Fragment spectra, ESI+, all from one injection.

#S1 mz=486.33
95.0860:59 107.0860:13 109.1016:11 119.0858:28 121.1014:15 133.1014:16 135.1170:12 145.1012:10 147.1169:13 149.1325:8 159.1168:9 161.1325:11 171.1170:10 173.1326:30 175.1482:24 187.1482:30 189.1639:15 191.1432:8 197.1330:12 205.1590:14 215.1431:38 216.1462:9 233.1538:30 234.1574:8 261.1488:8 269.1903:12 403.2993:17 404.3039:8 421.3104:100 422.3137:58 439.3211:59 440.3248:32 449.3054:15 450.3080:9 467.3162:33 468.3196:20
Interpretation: C30H45O5+; most likely C30H44O5 as [M+H]+. No structure assigned. Likely class: Prenol lipids. What was isolated is the M+1 isotope of that ion. Observed at 271 s.

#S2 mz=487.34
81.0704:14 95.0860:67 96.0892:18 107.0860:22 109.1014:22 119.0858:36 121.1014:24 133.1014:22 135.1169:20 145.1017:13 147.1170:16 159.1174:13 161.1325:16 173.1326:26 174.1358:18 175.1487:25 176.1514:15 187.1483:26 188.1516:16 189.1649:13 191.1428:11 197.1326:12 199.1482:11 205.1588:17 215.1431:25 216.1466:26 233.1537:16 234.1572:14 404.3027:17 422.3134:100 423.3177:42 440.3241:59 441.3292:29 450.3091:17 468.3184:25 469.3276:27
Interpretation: Fragments with one fitting formula: 173.1326 C13H17+, 161.1325 C12H17+, 119.0858 C9H11+, 109.1014 C8H13+, 107.0860 C8H11+, 95.0860 C7H11+, 81.0704 C6H9+. Observed at 272 s.

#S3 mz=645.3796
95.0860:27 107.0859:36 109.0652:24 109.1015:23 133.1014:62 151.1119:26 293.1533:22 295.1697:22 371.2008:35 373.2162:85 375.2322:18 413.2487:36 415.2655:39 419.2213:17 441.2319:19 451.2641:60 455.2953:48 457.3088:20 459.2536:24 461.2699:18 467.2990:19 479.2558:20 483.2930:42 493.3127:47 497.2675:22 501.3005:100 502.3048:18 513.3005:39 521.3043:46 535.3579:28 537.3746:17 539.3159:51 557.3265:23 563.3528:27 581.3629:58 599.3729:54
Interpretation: Fragments with one fitting formula: 109.1015 C8H13+, 109.0652 C7H9O+, 107.0859 C8H11+, 95.0860 C7H11+. Observed at 277 s.

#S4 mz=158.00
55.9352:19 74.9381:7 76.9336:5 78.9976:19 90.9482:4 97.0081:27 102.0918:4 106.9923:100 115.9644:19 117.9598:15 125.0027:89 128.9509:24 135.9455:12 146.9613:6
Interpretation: Reads as inorganic or metal-containing ion. A better scan would help confirm this. Observed at 271 s.

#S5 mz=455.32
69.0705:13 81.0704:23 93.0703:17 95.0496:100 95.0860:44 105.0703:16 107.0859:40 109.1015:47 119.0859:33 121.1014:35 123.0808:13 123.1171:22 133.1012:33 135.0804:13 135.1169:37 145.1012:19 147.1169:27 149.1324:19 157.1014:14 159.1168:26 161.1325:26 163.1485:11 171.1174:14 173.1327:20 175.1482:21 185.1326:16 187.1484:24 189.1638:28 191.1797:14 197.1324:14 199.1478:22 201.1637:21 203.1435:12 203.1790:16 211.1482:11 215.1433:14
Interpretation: Fragments with one fitting formula: 173.1327 C13H17+, 171.1174 C13H15+, 163.1485 C12H19+, 161.1325 C12H17+, 157.1014 C12H13+, 149.1324 C11H17+, 119.0859 C9H11+, 109.1015 C8H13+, 107.0859 C8H11+, 105.0703 C8H9+, 95.0860 C7H11+, 95.0496 C6H7O+, 93.0703 C7H9+, 81.0704 C6H9+, 69.0705 C5H9+. Observed at 275 s.

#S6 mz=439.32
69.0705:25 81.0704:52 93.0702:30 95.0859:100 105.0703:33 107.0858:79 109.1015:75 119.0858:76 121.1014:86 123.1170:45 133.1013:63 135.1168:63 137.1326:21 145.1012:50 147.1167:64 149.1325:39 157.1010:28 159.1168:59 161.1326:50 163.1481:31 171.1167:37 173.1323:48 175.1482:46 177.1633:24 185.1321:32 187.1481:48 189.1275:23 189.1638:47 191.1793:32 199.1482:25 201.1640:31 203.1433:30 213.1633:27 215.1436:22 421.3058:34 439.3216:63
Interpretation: Fragments with one fitting formula: 173.1323 C13H17+, 171.1167 C13H15+, 163.1481 C12H19+, 161.1326 C12H17+, 157.1010 C12H13+, 149.1325 C11H17+, 137.1326 C10H17+, 119.0858 C9H11+, 109.1015 C8H13+, 107.0858 C8H11+, 105.0703 C8H9+, 95.0859 C7H11+, 93.0702 C7H9+, 81.0704 C6H9+, 69.0705 C5H9+. Observed at 273 s.

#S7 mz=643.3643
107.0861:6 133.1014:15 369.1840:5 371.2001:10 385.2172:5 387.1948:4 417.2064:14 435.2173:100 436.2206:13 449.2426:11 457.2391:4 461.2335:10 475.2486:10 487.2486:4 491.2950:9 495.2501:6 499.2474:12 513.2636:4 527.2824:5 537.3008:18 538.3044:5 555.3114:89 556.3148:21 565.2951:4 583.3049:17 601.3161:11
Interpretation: Fragments with one fitting formula: 107.0861 C8H11+. Observed at 274 s.

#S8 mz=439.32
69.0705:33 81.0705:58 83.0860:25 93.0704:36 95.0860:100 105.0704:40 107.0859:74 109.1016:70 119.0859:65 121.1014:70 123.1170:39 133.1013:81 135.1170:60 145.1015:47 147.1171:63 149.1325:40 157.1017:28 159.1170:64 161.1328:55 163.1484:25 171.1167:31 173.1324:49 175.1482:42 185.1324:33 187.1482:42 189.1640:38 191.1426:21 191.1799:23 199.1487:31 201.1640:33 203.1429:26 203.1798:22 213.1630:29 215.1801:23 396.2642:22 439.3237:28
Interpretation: Fragments with one fitting formula: 173.1324 C13H17+, 171.1167 C13H15+, 163.1484 C12H19+, 161.1328 C12H17+, 157.1017 C12H13+, 149.1325 C11H17+, 119.0859 C9H11+, 109.1016 C8H13+, 107.0859 C8H11+, 105.0704 C8H9+, 95.0860 C7H11+, 93.0704 C7H9+, 83.0860 C6H11+, 81.0705 C6H9+, 69.0705 C5H9+. Observed at 276 s.

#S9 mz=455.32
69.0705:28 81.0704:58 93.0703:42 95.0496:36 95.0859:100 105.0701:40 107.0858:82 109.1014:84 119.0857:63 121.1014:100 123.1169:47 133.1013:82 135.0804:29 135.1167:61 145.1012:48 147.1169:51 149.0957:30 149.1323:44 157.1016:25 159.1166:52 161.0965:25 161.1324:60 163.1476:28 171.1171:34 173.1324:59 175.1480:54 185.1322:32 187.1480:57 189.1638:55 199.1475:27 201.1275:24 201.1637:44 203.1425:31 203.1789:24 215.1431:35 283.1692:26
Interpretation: Fragments with one fitting formula: 173.1324 C13H17+, 171.1171 C13H15+, 163.1476 C12H19+, 161.1324 C12H17+, 157.1016 C12H13+, 149.1323 C11H17+, 119.0857 C9H11+, 109.1014 C8H13+, 107.0858 C8H11+, 105.0701 C8H9+, 95.0859 C7H11+, 95.0496 C6H7O+, 93.0703 C7H9+, 81.0704 C6H9+, 69.0705 C5H9+. Observed at 270 s.

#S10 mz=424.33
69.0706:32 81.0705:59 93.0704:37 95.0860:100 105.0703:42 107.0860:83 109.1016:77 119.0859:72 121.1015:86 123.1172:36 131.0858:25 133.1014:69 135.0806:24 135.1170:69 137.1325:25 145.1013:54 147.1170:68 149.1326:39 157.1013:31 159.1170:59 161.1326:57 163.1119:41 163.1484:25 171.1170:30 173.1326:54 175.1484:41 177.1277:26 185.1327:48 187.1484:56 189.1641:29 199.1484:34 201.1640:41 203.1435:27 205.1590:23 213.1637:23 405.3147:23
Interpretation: Best ion formula, uncertain: C29H43O2+. What was isolated is the M+1 isotope of that ion. Observed at 277 s.

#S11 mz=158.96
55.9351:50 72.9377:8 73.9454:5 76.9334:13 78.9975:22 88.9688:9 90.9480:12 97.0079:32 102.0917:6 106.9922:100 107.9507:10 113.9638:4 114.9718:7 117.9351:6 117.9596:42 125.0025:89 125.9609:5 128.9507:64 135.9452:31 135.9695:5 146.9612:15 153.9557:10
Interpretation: Probably not a sample metabolite as such: calcium adduct ion, CaC4H2NO2Na+. Observed at 270 s.

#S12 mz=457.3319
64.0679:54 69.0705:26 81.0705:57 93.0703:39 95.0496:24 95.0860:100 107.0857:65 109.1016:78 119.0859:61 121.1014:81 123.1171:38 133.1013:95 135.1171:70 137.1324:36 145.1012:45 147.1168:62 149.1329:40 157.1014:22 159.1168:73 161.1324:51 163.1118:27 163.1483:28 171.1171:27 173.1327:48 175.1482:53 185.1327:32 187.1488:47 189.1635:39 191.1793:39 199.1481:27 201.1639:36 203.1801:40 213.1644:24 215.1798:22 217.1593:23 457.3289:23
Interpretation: Fragments with one fitting formula: 173.1327 C13H17+, 171.1171 C13H15+, 163.1483 C12H19+, 161.1324 C12H17+, 157.1014 C12H13+, 149.1329 C11H17+, 137.1324 C10H17+, 119.0859 C9H11+, 109.1016 C8H13+, 107.0857 C8H11+, 95.0860 C7H11+, 95.0496 C6H7O+, 93.0703 C7H9+, 81.0705 C6H9+, 69.0705 C5H9+. Observed at 275 s.

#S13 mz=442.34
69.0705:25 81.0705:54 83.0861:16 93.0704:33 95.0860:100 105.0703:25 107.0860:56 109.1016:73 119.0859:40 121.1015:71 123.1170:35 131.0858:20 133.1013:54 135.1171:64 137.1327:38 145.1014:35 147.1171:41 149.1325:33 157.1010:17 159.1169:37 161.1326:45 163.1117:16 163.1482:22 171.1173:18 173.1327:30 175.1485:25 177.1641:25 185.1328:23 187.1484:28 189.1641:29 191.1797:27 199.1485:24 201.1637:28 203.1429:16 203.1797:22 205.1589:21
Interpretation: Best ion formula, uncertain: C29H45O3+. What was isolated is the M+1 isotope of that ion. Observed at 277 s.

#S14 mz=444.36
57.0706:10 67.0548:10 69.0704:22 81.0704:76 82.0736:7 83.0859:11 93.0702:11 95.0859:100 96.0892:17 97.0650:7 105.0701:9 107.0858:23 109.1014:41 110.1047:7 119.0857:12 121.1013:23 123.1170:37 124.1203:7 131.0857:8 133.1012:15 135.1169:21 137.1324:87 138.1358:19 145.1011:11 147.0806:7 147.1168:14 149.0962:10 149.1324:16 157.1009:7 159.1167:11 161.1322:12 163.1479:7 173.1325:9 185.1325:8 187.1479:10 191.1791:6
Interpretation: Fragments with one fitting formula: 173.1325 C13H17+, 163.1479 C12H19+, 161.1322 C12H17+, 157.1009 C12H13+, 149.1324 C11H17+, 137.1324 C10H17+, 131.0857 C10H11+, 119.0857 C9H11+, 109.1014 C8H13+, 107.0858 C8H11+, 105.0701 C8H9+, 95.0859 C7H11+, 93.0702 C7H9+, 83.0859 C6H11+, 81.0704 C6H9+, 69.0704 C5H9+, 67.0548 C5H7+, 57.0706 C4H9+. Observed at 270 s.

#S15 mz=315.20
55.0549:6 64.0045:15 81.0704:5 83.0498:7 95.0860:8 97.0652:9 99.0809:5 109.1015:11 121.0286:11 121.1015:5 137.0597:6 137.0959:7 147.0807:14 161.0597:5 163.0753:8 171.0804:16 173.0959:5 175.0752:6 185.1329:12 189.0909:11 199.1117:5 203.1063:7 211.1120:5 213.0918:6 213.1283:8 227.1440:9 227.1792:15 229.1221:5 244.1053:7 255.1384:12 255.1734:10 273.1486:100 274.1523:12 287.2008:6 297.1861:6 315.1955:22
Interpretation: Fragments with one fitting formula: 109.1015 C8H13+, 99.0809 C6H11O+, 97.0652 C6H9O+, 95.0860 C7H11+, 83.0498 C5H7O+, 81.0704 C6H9+, 55.0549 C4H7+. Observed at 275 s.

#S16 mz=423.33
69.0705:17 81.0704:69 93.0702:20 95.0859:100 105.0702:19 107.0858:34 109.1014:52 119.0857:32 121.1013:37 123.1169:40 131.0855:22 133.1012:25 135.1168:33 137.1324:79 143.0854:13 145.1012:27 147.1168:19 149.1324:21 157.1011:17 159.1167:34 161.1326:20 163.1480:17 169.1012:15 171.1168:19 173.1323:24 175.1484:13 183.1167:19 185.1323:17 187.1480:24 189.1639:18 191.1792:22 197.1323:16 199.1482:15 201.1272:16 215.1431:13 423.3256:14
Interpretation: Fragments with one fitting formula: 173.1323 C13H17+, 171.1168 C13H15+, 169.1012 C13H13+, 163.1480 C12H19+, 161.1326 C12H17+, 157.1011 C12H13+, 149.1324 C11H17+, 143.0854 C11H11+, 137.1324 C10H17+, 131.0855 C10H11+, 119.0857 C9H11+, 109.1014 C8H13+, 107.0858 C8H11+, 105.0702 C8H9+, 95.0859 C7H11+, 93.0702 C7H9+, 81.0704 C6H9+, 69.0705 C5H9+. Observed at 270 s.

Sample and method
Source: Euphorbiaceae
MS platform: Q-Exactive Plus
Preparation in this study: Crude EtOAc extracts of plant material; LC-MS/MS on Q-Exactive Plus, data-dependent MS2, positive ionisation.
Sample: material: plant crude extract; extract: ethyl acetate; setting: New Caledonia; method: Q-Exactive Plus, ddMS2, positive mode
Title: New Caledonian Euphorbiaceae part2
